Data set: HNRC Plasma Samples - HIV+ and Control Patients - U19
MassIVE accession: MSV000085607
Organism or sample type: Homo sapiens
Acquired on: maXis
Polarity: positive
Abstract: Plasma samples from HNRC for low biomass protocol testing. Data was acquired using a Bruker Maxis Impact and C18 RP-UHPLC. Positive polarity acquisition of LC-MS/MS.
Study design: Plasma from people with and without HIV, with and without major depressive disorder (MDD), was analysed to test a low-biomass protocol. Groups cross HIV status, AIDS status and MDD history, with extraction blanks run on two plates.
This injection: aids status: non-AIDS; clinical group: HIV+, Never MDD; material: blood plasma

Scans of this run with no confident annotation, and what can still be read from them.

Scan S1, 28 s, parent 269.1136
136.0757,100(C8H10NO+) 165.0533,41 123.0440,35(C7H7O2+) 137.0808,14 160.0751,9(C10H10NO+) 182.0832,9 119.0526,7 137.0580,7 147.0458,6 223.1107,6 153.0294,6(C6H5N2O3+) 131.0034,5 158.0959,5(C11H12N+)
Annotation?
Tentatively Ser-Tyr, NC(CO)C(=O)NC(Cc1ccc(O)cc1)C(=O)O or a related isomer (C12H16N2O5, [M+H]+). Class: Carboxylic acids and derivatives.
Ranked candidates for C12H16N2O5 [M+H]+: 56% Ser-Tyr, NC(CO)C(=O)NC(Cc1ccc(O)cc1)C(=O)O; 3% Tyrosyl-Serine, NC(Cc1ccc(O)cc1)C(=O)NC(CO)C(=O)O; 41% none of these

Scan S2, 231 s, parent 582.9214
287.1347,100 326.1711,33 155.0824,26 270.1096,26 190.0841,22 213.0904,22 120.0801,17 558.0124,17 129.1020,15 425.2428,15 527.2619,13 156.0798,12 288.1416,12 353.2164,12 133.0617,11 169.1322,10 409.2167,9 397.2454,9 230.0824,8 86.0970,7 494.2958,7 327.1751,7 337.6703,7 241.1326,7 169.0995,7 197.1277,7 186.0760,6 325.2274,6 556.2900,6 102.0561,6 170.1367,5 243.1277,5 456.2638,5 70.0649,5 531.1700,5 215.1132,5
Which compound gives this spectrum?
Small ions: 129.1020 C6H13N2O+, 86.0970 C5H12N+, 70.0649 C4H8N+. Formula: undetermined. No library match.

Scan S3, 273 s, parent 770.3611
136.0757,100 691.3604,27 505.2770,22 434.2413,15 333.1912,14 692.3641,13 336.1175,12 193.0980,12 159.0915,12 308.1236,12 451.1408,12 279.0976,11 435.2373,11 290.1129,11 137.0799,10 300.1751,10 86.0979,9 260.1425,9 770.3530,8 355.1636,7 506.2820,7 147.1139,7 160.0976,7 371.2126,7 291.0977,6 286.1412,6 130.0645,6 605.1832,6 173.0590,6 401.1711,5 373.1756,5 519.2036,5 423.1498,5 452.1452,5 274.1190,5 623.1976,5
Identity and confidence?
Small ions: 160.0976 C7H14NO3+, 159.0915 C10H11N2+, 136.0757 C8H10NO+. Commonly read as 136.0757 (tyrosine immonium), though other structures fit. Formula: undetermined. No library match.

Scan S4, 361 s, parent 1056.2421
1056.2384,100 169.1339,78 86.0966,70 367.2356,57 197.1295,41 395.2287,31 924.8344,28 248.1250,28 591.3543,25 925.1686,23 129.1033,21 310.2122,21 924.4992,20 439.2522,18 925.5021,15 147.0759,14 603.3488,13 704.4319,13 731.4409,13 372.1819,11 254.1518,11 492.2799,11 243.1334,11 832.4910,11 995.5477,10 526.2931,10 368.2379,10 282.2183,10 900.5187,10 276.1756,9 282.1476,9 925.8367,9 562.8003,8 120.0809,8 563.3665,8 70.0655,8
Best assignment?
Small ions: 169.1339 C9H17N2O+, 120.0809 C8H10N+, 86.0966 C5H12N+, 70.0655 C4H8N+. Commonly read as 86.0966 (leucine or isoleucine immonium), though other structures fit. Formula: undetermined. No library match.

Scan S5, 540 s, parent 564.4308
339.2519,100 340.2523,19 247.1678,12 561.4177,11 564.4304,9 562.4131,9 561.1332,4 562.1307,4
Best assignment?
Best ion formula, uncertain: C32H60NaO6+. What was isolated is the M+1 isotope of that ion.
